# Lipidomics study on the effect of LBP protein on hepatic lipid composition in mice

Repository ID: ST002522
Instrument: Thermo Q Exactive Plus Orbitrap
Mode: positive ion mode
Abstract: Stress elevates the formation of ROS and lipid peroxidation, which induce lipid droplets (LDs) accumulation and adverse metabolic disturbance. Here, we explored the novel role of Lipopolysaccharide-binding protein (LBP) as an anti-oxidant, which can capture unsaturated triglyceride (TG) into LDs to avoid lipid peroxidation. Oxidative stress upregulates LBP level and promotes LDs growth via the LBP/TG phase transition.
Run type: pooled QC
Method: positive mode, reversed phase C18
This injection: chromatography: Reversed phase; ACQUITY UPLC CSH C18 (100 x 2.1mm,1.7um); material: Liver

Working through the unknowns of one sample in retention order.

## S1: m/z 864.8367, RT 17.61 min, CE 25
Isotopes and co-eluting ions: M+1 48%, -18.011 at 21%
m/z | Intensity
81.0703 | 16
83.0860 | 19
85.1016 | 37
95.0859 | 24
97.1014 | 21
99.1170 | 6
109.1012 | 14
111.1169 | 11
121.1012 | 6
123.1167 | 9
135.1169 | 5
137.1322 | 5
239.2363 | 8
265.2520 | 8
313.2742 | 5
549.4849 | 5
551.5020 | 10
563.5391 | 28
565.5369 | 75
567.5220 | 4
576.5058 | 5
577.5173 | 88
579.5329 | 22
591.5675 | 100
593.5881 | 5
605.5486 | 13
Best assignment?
The ion is C55H110NO5+.

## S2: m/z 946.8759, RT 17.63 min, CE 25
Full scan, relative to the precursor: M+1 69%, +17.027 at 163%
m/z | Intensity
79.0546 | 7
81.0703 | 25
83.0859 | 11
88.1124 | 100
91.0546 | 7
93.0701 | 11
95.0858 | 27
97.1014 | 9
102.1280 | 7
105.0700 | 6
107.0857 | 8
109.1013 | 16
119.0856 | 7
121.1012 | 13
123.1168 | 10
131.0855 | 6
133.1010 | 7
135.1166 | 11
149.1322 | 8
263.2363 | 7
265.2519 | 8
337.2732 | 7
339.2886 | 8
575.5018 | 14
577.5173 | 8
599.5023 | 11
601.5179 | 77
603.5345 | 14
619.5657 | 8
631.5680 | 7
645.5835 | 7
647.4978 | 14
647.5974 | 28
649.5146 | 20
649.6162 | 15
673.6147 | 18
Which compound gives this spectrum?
The ion is C60H116NO6+. Likely class: Glycerolipids. A better scan would help confirm this. (p = 0.94).
Fragment ions: 79.0546 C6H7+; 81.0703 C6H9+; 83.0859 C6H11+; 91.0546 C7H7+; 93.0701 C7H9+; 95.0858 C7H11+; 97.1014 C7H13+; 105.0700 C8H9+; 107.0857 C8H11+; 109.1013 C8H13+; 119.0856 C9H11+; 121.1012 C9H13+; 123.1168 C9H15+; 131.0855 C10H11+; 133.1010 C10H13+; 135.1166 C10H15+; 149.1322 C11H17+; 337.2732 C21H37O3+; 339.2886 C21H39O3+; 603.5345 C39H71O4+; 619.5657 C40H75O4+; 631.5680 C41H75O4+; 645.5835 C42H77O4+; 647.5974 C42H79O4+; 649.6162 C42H81O4+; 673.6147 C44H81O4+

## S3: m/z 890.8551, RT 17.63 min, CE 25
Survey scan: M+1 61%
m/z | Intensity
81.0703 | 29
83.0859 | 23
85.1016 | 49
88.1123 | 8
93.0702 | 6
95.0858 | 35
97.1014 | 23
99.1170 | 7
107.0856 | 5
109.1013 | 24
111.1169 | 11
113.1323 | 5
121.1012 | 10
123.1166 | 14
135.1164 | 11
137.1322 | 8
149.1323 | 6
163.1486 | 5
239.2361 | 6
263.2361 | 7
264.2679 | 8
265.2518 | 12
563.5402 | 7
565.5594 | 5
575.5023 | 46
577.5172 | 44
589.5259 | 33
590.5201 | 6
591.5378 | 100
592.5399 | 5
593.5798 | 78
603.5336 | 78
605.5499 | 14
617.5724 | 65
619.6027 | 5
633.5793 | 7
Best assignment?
The ion is C57H112NO5+. A better scan would help confirm this.

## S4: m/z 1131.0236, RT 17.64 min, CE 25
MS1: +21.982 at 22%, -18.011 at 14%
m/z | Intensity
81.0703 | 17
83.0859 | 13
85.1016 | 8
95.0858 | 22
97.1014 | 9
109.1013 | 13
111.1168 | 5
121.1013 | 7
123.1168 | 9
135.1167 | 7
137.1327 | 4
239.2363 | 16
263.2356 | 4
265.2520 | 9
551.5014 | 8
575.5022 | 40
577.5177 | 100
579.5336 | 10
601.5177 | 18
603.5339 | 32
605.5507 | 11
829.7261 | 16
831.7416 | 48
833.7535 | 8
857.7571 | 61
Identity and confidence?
Ion C71H136NO8+, likely [M+NH4]+ of C71H132O8; structure open. Some main peaks are unassigned, so the spectrum may be mixed.

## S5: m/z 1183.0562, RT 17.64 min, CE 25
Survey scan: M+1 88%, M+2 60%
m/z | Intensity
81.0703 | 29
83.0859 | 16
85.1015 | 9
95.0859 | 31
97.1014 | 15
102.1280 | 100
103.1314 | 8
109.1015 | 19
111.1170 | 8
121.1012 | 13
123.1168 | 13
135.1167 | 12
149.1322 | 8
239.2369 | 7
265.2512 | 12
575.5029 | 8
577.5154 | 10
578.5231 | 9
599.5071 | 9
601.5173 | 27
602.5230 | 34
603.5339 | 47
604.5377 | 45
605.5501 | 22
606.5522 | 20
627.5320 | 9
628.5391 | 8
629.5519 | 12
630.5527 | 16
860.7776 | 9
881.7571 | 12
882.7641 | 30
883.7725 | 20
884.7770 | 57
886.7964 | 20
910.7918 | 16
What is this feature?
By mass alone: 149.1322 C11H17+, 135.1167 C10H15+, 123.1168 C9H15+, 121.1012 C9H13+, 111.1170 C8H15+, 109.1015 C8H13+, 102.1280 C6H16N+, 97.1014 C7H13+, 95.0859 C7H11+, 85.1015 C6H13+, 83.0859 C6H11+, 81.0703 C6H9+.

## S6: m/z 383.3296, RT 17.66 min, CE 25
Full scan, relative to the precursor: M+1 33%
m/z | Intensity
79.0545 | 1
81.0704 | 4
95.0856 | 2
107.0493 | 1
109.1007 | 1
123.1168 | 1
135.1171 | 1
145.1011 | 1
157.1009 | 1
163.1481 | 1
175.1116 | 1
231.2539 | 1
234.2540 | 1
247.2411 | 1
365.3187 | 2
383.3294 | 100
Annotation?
Ion C27H43O+, likely [M+H]+ of C27H42O; structure open. Likely class: Steroids and steroid derivatives. (p = 0.80).
Chance of each structure: 51% 3,5-cholestadien-7-one, CC(C)CCCC(C)C1CCC2C3C(=O)C=C4C=CCCC4(C)C3CCC12C as [M+H]+; 13% CC(C)CCCC(C)C1CCC2C3=CC=C4CC(=O)CCC4(C)C3CCC21C as [M+H]+; 4% 7-Oxocholesterol, CC(C)CCCC(C)C1CCC2C3C(=O)C=C4CC(O)CCC4(C)C3CCC12C as [M+H-H2O]+; 4% CC(C)CCCC(C)C1CCC2C3C(C=O)=C4C=CCCC4(C)C3CCC12C as [M+H]+; 28% something else
Fragment ions: 79.0545 C6H7+; 81.0704 C6H9+; 95.0856 C7H11+; 107.0493 C7H7O+; 109.1007 C8H13+; 123.1168 C9H15+; 135.1171 C10H15+; 145.1011 C11H13+; 157.1009 C12H13+; 163.1481 C12H19+; 175.1116 C12H15O+; 383.3294 C27H43O+ precursor

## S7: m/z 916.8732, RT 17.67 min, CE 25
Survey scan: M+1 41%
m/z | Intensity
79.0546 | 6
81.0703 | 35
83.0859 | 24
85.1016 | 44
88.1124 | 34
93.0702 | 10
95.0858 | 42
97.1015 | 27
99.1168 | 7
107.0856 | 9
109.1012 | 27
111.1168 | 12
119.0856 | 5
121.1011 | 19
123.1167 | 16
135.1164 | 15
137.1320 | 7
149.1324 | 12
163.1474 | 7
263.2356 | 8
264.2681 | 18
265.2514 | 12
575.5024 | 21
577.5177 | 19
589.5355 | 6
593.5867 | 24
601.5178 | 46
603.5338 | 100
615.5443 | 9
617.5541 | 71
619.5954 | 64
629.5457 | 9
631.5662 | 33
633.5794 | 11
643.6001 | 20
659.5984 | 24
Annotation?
By mass alone: 149.1324 C11H17+, 123.1167 C9H15+, 121.1011 C9H13+, 119.0856 C9H11+, 111.1168 C8H15+, 109.1012 C8H13+, 107.0856 C8H11+, 99.1168 C7H15+, 97.1015 C7H13+, 95.0858 C7H11+, 93.0702 C7H9+, 88.1124 C5H14N+, 85.1016 C6H13+, 83.0859 C6H11+, 81.0703 C6H9+, 79.0546 C6H7+.

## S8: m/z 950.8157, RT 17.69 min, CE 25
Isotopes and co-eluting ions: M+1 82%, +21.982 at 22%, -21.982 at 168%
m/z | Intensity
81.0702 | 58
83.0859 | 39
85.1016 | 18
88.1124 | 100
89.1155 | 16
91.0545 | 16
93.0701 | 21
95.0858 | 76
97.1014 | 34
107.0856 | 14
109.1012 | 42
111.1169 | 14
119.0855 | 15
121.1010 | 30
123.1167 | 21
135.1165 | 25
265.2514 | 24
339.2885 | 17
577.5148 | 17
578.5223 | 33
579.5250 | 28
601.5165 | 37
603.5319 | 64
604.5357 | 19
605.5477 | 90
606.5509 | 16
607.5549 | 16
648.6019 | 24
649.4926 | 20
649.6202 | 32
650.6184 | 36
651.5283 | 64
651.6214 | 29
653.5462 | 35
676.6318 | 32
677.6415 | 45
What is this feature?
The ion is C61H108NO6+.

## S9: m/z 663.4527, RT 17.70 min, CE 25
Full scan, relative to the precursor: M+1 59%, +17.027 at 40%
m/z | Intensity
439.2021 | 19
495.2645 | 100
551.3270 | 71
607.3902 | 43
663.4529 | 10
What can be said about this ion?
Tentatively Tris(2,4-di-tert-butylphenyl)phosphate, CC(C)(C)c1ccc(OP(=O)(Oc2ccc(C(C)(C)C)cc2C(C)(C)C)Oc2ccc(C(C)(C)C)cc2C(C)(C)C)c(C(C)(C)C)c1 (C42H63O4P, [M+H]+).

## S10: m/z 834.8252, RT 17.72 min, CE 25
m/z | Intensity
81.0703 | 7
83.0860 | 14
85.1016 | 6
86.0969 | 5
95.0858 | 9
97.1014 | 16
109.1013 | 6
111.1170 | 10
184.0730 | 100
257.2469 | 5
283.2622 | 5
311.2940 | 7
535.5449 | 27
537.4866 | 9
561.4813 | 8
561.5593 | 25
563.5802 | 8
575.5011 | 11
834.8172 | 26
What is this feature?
By mass alone: 111.1170 C8H15+, 109.1013 C8H13+, 97.1014 C7H13+, 95.0858 C7H11+, 85.1016 C6H13+, 83.0860 C6H11+, 81.0703 C6H9+. The spectrum may be mixed.

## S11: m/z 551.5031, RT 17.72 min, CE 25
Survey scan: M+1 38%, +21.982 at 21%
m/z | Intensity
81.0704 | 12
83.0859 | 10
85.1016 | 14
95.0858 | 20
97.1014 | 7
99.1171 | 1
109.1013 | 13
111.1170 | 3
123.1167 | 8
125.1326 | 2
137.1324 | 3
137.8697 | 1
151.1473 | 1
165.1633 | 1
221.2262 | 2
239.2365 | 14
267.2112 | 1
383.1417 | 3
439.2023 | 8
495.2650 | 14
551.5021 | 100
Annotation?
The ion is C35H67O4+. Likely class: Glycerolipids. (p = 1.00).
Fragment ions: 81.0704 C6H9+; 83.0859 C6H11+; 85.1016 C6H13+; 95.0858 C7H11+; 97.1014 C7H13+; 99.1171 C7H15+; 109.1013 C8H13+; 111.1170 C8H15+; 123.1167 C9H15+; 125.1326 C9H17+; 137.1324 C10H17+; 165.1633 C12H21+; 221.2262 C16H29+; 239.2365 C16H31O+; 267.2112 C20H27+; 551.5021 C35H67O4+ precursor

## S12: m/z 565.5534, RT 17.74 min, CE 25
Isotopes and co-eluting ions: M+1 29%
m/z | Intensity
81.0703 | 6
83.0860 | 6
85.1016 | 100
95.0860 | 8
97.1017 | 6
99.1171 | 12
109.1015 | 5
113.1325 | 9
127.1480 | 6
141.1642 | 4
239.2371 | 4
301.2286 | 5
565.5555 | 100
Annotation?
Tentative formulas, best first: C37H73O3+ (score 0.84, explains 90%). Top candidate: [M+H]+ of C37H72O3. Assuming C37H73O3+: assigned ions: 239.2371 C16H31O+, 141.1642 C10H21+, 127.1480 C9H19+, 113.1325 C8H17+, 109.1015 C8H13+, 99.1171 C7H15+, 97.1017 C7H13+, 95.0860 C7H11+, 85.1016 C6H13+, 83.0860 C6H11+, 81.0703 C6H9+.

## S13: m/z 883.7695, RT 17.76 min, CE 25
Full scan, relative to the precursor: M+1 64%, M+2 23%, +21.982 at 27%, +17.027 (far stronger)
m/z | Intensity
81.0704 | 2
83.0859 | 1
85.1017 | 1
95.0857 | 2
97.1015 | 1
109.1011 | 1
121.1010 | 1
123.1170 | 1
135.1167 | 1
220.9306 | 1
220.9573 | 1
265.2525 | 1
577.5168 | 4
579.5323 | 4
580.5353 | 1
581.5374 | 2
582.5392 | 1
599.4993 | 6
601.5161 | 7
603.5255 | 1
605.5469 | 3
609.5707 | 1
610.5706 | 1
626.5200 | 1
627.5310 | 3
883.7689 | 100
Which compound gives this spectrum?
By mass alone: 135.1167 C10H15+, 123.1170 C9H15+, 121.1010 C9H13+, 109.1011 C8H13+, 97.1015 C7H13+, 95.0857 C7H11+, 85.1017 C6H13+, 83.0859 C6H11+, 81.0704 C6H9+.

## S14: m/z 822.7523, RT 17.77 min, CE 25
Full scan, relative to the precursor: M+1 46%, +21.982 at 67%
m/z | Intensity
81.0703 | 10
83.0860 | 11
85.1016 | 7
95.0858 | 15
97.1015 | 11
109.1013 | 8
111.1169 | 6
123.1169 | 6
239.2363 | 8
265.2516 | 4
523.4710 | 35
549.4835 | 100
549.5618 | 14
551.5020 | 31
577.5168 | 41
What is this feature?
The ion is C51H100NO6+.

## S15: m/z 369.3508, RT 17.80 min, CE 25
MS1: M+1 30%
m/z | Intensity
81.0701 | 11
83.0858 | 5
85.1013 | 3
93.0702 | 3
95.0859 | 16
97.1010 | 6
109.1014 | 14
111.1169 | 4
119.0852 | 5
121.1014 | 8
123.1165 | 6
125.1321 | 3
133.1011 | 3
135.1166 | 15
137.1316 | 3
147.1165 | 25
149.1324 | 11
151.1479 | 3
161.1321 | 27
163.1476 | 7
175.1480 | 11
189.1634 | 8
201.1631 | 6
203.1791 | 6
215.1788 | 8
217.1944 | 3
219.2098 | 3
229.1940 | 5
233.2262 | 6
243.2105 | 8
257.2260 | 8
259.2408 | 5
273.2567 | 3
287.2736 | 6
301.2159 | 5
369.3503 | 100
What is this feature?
[M+H-2H2O]+ of C27H48O2; a weak lead is 5-beta-cholestan-3-beta,6-beta-diol, CC(C)CCCC(C)C1CCC2C3CC(O)C4CC(O)CCC4(C)C3CCC12C or something close to it. Likely class: Steroids and steroid derivatives. (p = 0.68).
Chance of each structure: 30% Cholesterol, CC(C)CCCC(C)C1CCC2C3CC=C4CC(O)CCC4(C)C3CCC12C as [M+H-H2O]+; 5% 5-beta-cholestan-3-beta,6-beta-diol, CC(C)CCCC(C)C1CCC2C3CC(O)C4CC(O)CCC4(C)C3CCC12C as [M+H-2H2O]+; 65% something else
Fragment ions: 81.0701 C6H9+; 83.0858 C6H11+; 85.1013 C6H13+; 93.0702 C7H9+; 95.0859 C7H11+; 97.1010 C7H13+; 109.1014 C8H13+; 111.1169 C8H15+; 119.0852 C9H11+; 121.1014 C9H13+; 123.1165 C9H15+; 125.1321 C9H17+; 133.1011 C10H13+; 135.1166 C10H15+; 147.1165 C11H15+; 149.1324 C11H17+; 151.1479 C11H19+; 161.1321 C12H17+; 163.1476 C12H19+; 175.1480 C13H19+; 189.1634 C14H21+; 203.1791 C15H23+; 233.2262 C17H29+; 243.2105 C18H27+; 257.2260 C19H29+; 287.2736 C21H35+ loss of C6H10; 369.3503 C27H45+ precursor

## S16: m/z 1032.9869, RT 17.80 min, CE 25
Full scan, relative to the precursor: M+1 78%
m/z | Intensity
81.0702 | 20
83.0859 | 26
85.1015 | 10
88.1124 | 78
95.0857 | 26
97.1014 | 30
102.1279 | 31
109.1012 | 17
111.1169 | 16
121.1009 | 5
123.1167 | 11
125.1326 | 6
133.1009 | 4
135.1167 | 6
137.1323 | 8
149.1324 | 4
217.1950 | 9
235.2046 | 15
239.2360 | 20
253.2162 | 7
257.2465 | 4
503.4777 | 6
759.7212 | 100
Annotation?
Ion formula probably C66H130NO6+. (p = 0.72).
Fragment ions: 81.0702 C6H9+; 83.0859 C6H11+; 85.1015 C6H13+; 95.0857 C7H11+; 97.1014 C7H13+; 109.1012 C8H13+; 111.1169 C8H15+; 121.1009 C9H13+; 123.1167 C9H15+; 125.1326 C9H17+; 133.1009 C10H13+; 135.1167 C10H15+; 137.1323 C10H17+; 149.1324 C11H17+; 217.1950 C16H25+; 253.2162 C16H29O2+; 759.7212 C50H95O4+
